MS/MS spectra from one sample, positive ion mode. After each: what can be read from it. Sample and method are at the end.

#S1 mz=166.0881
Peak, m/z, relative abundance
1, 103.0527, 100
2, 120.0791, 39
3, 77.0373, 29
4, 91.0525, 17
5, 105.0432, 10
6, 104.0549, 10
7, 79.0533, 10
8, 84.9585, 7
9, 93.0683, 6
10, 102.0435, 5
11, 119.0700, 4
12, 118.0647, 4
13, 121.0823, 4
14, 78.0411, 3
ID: [M+H]+ of C9H11NO2; best candidate, uncertain: Phenylalanine, NC(Cc1ccccc1)C(=O)O. RT 0.5 min.
Peak assignments: m/z 120.0791 C8H10N+ (loss of CH2O2); m/z 118.0647 C8H8N+ (loss of CH4O2); m/z 103.0527 C8H7+ (loss of CH5NO2); m/z 93.0683 C7H9+ (loss of C2H3NO2); m/z 91.0525 C7H7+ (loss of C2H5NO2); m/z 79.0533 C6H7+ (loss of C3H5NO2); m/z 77.0373 C6H5+ (loss of C3H7NO2)
Candidates for C9H11NO2 [M+H]+, with the chance of each: Phenylalanine, NC(Cc1ccccc1)C(=O)O 67%; other 33%

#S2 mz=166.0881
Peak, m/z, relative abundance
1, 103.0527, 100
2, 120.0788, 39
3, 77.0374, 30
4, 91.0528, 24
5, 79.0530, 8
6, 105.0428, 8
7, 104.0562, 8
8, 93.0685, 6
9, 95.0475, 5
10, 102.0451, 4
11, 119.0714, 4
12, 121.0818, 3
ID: [M+H]+ of C9H11NO2; best candidate, uncertain: Phenylalanine, NC(Cc1ccccc1)C(=O)O. RT 0.5 min.
Peak assignments: m/z 120.0788 C8H10N+ (loss of CH2O2); m/z 103.0527 C8H7+ (loss of CH5NO2); m/z 95.0475 C6H7O+ (loss of C3H5NO); m/z 93.0685 C7H9+ (loss of C2H3NO2); m/z 91.0528 C7H7+ (loss of C2H5NO2); m/z 79.0530 C6H7+ (loss of C3H5NO2); m/z 77.0374 C6H5+ (loss of C3H7NO2)
Candidates for C9H11NO2 [M+H]+, with the chance of each: Phenylalanine, NC(Cc1ccccc1)C(=O)O 68%; other 32%

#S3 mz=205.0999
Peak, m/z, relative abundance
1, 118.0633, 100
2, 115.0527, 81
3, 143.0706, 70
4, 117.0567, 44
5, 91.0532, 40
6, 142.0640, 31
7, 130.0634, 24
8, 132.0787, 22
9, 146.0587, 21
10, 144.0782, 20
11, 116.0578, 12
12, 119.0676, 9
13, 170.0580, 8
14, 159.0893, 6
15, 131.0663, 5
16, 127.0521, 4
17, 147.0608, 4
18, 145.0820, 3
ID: [M+H]+ of C11H12N2O2; best candidate, uncertain: Tryptophan, NC(Cc1c[nH]c2ccccc12)C(=O)O. RT 0.9 min.
Peak assignments: m/z 170.0580 C11H8NO+ (loss of H2O + NH3); m/z 146.0587 C9H8NO+ (loss of C2H5NO); m/z 142.0640 C10H8N+ (loss of CH5NO2); m/z 130.0634 C9H8N+ (loss of C2H5NO2); m/z 118.0633 C8H8N+ (loss of C3H5NO2); m/z 115.0527 C9H7+ (loss of C2H6N2O2); m/z 91.0532 C7H7+ (loss of C4H6N2O2)
Candidates for C11H12N2O2 [M+H]+, with the chance of each: Tryptophan, NC(Cc1c[nH]c2ccccc12)C(=O)O 51%; other 49%

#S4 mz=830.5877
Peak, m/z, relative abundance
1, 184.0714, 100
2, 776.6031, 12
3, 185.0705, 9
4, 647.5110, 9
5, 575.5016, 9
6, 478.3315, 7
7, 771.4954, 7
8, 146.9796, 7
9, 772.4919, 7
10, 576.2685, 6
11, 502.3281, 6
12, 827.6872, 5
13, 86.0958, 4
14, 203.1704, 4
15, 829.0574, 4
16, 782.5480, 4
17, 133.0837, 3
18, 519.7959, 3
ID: Tentative composition C45H85NO10P+. RT 8.0 min.
Peak assignments: m/z 575.5016 C37H67O4+; m/z 502.3281 C26H49NO6P+; m/z 86.0958 C5H12N+

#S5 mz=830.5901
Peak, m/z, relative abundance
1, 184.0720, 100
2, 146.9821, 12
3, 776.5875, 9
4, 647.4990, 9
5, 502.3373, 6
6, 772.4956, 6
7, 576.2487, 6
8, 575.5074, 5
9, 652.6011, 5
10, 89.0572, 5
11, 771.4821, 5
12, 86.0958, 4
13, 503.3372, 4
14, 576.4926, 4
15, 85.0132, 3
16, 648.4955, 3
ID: Tentative composition C45H85NO10P+. RT 8.0 min.
Peak assignments: m/z 776.5875 C42H83NO9P+ (loss of C3H2O); m/z 575.5074 C37H67O4+

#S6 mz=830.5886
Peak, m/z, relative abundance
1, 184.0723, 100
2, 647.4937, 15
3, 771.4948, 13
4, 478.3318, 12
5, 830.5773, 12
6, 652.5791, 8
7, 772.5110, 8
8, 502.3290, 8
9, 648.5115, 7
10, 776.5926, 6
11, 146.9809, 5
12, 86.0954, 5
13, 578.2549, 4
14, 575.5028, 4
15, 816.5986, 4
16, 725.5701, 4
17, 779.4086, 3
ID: Tentative composition C45H85NO10P+. RT 8.1 min.
Peak assignments: m/z 772.5110 C41H75NO10P+ (loss of C4H10); m/z 575.5028 C37H67O4+; m/z 502.3290 C26H49NO6P+; m/z 86.0954 C5H12N+

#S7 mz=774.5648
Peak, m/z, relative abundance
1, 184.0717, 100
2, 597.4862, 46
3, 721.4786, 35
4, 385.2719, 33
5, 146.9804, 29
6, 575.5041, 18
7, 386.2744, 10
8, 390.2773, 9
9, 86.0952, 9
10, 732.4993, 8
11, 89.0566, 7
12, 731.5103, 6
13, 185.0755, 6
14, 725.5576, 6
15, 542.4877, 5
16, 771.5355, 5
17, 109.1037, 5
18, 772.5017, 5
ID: Likely formula C42H80NO9P ([M+H]+, ion C42H81NO9P+). Class: Glycerophospholipids. This scan alone may not settle the call. RT 8.2 min.
Peak assignments: m/z 575.5041 C37H67O4+ (loss of C5H14NO5P); m/z 542.4877 C36H64NO2+; m/z 86.0952 C5H12N+

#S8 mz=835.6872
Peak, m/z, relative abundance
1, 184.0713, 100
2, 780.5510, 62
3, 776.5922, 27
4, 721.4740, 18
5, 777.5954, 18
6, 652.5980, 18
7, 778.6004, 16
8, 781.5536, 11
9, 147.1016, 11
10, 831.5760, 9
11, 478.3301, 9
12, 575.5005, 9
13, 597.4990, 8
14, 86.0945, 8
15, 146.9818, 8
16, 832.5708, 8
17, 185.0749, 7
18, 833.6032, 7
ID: Tentative composition C46H96N2O8P+. RT 8.2 min.

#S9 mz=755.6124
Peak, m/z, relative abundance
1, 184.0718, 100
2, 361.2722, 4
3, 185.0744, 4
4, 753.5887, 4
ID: Probably SM 38:3;O2, C43H83N2O6P, as [M+H]+. This scan alone may not settle the call. RT 8.3 min.

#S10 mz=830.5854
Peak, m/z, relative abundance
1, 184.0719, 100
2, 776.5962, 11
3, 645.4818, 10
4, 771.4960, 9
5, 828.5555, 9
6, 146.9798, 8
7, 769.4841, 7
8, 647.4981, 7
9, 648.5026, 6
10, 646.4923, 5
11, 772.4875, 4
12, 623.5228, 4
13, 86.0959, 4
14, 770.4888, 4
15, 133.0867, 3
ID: Tentative composition C45H85NO10P+. RT 8.4 min.
Peak assignments: m/z 645.4818 C36H70O7P+ (loss of C9H15NO3)

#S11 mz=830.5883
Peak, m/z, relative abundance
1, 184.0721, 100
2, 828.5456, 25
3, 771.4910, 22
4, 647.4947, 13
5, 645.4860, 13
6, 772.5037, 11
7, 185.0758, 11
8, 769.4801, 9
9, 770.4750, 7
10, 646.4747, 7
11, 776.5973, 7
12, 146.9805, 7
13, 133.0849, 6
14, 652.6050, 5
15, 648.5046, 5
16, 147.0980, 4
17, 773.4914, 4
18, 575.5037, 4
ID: Tentative composition C45H85NO10P+. RT 8.4 min.
Peak assignments: m/z 772.5037 C41H75NO10P+ (loss of C4H10); m/z 652.6050 C44H78NO2+ (loss of CH7O8P); m/z 646.4747 C35H69NO7P+ (loss of C10H16O3); m/z 575.5037 C37H67O4+

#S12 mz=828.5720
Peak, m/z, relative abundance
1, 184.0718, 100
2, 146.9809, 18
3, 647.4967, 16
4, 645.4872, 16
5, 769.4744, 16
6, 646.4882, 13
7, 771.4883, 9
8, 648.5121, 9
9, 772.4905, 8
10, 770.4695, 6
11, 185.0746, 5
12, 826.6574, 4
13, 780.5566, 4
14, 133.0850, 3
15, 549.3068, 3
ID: Tentative composition C45H83NO10P+. RT 8.5 min.
Peak assignments: m/z 648.5121 C39H71NO4P+ (loss of C6H12O6)

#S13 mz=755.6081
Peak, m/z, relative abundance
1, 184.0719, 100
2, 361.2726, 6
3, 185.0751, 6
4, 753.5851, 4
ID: Probably SM 38:3;O2, C43H83N2O6P, as [M+H]+. This scan alone may not settle the call. RT 8.6 min.

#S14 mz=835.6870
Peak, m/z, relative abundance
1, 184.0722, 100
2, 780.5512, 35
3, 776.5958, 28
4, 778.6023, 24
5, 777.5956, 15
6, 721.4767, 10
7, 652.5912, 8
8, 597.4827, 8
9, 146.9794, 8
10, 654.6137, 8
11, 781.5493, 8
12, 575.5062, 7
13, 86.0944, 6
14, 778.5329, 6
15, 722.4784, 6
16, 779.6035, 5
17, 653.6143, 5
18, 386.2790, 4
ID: Tentative composition C46H96N2O8P+. RT 8.7 min.

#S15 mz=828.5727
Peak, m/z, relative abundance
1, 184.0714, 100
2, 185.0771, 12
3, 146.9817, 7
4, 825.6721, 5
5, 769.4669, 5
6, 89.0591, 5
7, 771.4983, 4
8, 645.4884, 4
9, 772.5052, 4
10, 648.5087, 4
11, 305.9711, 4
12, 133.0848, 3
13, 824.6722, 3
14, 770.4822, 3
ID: Tentative composition C45H83NO10P+. RT 8.8 min.

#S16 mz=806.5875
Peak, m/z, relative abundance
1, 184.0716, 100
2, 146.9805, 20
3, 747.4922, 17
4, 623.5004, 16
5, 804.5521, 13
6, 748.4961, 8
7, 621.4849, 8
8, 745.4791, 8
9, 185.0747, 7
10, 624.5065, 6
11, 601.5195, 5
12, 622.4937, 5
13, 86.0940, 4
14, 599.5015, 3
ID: Tentative composition C45H86KNO6P+. Another ion of the same compound would help confirm this. RT 8.9 min.

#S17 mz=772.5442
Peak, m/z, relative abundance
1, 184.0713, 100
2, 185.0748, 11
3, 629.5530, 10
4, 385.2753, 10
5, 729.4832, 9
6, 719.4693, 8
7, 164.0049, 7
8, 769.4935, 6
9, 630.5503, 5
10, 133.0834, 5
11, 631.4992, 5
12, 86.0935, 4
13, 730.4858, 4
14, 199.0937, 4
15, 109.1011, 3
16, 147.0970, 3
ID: A weak lead: PC 34:3;O, C42H78NO9P, [M+H]+. RT 9.0 min.
Peak assignments: m/z 629.5530 C41H73O4+ (loss of CH6NO5P)

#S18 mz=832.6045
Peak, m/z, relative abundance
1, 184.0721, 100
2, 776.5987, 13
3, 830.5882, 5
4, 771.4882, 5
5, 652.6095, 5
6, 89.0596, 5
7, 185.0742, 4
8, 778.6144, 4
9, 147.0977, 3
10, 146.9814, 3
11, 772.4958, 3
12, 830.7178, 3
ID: Tentative composition C45H87NO10P+. This scan alone may not settle the call. RT 9.0 min.

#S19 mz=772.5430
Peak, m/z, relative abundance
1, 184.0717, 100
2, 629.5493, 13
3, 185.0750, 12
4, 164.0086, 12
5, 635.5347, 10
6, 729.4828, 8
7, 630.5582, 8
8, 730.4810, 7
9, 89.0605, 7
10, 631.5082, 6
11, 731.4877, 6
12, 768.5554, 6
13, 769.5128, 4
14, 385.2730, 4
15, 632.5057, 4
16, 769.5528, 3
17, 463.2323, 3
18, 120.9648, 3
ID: A weak lead: PC 34:3;O, C42H78NO9P, [M+H]+. RT 9.0 min.
Peak assignments: m/z 635.5347 C36H76O6P+ (loss of C6H3NO3); m/z 629.5493 C41H73O4+ (loss of CH6NO5P)

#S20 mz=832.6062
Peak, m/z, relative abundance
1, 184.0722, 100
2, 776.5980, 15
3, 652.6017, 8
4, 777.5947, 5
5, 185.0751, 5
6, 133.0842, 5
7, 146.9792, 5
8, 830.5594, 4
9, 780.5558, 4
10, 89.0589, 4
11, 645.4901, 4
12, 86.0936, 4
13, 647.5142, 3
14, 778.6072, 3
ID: Tentative composition C45H87NO10P+. This scan alone may not settle the call. RT 9.0 min.
Peak assignments: m/z 780.5558 C44H79NO8P+ (loss of CH8O2); m/z 777.5947 C43H86O9P+ (loss of C2HNO)

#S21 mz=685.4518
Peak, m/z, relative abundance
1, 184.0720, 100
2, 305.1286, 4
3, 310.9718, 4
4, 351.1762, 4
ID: Probably PC 28:5, C36H62NO8P, as [M+NH4]+. This scan alone may not settle the call. RT 10.1 min.

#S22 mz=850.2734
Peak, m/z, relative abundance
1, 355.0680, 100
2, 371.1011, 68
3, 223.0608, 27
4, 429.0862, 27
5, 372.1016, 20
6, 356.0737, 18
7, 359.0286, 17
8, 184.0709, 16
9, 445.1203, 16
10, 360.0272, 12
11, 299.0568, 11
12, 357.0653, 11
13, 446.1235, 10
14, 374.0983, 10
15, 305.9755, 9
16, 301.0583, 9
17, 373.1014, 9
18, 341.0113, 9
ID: Reads as siloxane background ion. RT 10.4 min.

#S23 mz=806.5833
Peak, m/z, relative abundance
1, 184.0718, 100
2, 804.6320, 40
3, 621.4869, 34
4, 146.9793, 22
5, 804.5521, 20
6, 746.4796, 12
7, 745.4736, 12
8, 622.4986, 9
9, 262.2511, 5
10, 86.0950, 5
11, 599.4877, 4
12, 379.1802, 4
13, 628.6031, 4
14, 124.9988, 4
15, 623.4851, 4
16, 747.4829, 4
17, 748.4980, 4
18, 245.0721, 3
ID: A weak lead: PC 35:1;O2, C43H84NO10P, [M+H]+. RT 11.1 min.
Peak assignments: m/z 628.6031 C42H78NO2+ (loss of CH7O8P); m/z 622.4986 C37H68NO6+ (loss of C6H17O4P); m/z 599.4877 C35H67O7+; m/z 262.2511 C18H32N+; m/z 124.9988 C2H6O4P+; m/z 86.0950 C5H12N+

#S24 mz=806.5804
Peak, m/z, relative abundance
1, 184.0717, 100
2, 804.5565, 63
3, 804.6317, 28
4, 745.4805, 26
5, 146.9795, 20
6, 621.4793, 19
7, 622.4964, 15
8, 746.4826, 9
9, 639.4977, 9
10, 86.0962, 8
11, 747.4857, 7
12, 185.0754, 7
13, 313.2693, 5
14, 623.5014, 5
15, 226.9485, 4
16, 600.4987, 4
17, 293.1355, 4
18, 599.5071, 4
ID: A weak lead: PC 35:1;O2, C43H84NO10P, [M+H]+. RT 11.1 min.

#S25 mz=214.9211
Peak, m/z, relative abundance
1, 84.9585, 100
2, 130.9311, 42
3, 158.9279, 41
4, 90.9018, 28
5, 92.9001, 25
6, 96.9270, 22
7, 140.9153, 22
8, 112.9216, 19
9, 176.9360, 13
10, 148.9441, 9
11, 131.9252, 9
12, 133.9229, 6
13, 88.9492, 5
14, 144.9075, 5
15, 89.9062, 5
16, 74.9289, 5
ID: Reads as inorganic or metal-containing ion. RT 12.3 min.

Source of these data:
Organism or sample type: Homo sapiens
Mass spectrometer: maXis
Material: blood serum
Clinical group: inflammatory bowel disease
Project: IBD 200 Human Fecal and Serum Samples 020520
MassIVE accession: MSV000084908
